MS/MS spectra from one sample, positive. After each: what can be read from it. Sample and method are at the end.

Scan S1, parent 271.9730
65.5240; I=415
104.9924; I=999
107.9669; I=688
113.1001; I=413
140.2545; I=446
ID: Reads as salt cluster ion (C4H6NO7Na4+). A better scan would help confirm this. The spectrum may be mixed. RT = 1441 s Collision energy 30.

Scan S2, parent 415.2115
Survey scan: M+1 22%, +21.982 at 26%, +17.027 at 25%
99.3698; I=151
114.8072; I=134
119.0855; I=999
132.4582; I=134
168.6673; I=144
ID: Composition C24H31O6+; not identified further. A better scan would help confirm this. RT = 1437 s Collision energy 30.
Assigned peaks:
119.0855 = C9H11+
Ranked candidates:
Schizandrin, COc1cc2c(c(OC)c1OC)-c1c(cc(OC)c(OC)c1OC)CC(C)(O)C(C)C2 as [M+H-H2O]+: 0.30
Dimethyldibenzylidene sorbitol, Cc1ccc(C2OC3COC(c4ccc(C)c(C)c4)OC3C(C(O)CO)O2)cc1C as [M+H]+: 0.04
something else: 0.66

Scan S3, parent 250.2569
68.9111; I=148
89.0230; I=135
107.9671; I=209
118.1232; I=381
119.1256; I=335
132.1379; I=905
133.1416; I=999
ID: Unknown. RT = 1440 s Collision energy 30.

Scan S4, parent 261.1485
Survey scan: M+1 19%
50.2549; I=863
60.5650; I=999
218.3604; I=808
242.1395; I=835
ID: Composition C16H21O3+; not identified further. Another ion of the same compound would help confirm this. Much of the strong signal is not assigned to this ion. RT = 1440 s Collision energy 30.

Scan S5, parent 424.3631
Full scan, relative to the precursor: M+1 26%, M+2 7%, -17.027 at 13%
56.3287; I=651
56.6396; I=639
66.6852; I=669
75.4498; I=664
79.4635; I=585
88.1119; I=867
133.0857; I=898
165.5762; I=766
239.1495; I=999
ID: Best ion formula, uncertain: C22H50NO6+. Much of the strong signal is not assigned to this ion. RT = 1438 s Collision energy 30.

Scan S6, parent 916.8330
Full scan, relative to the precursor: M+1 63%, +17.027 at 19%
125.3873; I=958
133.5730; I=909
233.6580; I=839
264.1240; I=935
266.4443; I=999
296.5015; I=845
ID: Composition C58H110NO6+; not identified further. A better scan would help confirm this. Much of the strong signal is not assigned to this ion. RT = 1438 s Collision energy 30.

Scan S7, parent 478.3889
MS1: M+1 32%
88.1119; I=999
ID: Best ion formula, uncertain: C29H52NO4+. Likely class: Steroids and steroid derivatives. A better scan would help confirm this. RT = 1437 s Collision energy 30.
Assigned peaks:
88.1119 = C5H14N+

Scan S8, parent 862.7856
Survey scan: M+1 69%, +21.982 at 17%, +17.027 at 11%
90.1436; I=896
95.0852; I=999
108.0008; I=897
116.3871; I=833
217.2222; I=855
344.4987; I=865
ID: Best ion formula, uncertain: C54H104NO6+. RT = 1441 s Collision energy 30.

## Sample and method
Mass spectrometer: Thermo Orbitrap ID-X Tribrid
Study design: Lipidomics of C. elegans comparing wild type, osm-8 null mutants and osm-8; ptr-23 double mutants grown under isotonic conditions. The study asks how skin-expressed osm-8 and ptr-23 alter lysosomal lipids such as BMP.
Run type: pooled QC
Method: positive mode lipidomics, C18
Sample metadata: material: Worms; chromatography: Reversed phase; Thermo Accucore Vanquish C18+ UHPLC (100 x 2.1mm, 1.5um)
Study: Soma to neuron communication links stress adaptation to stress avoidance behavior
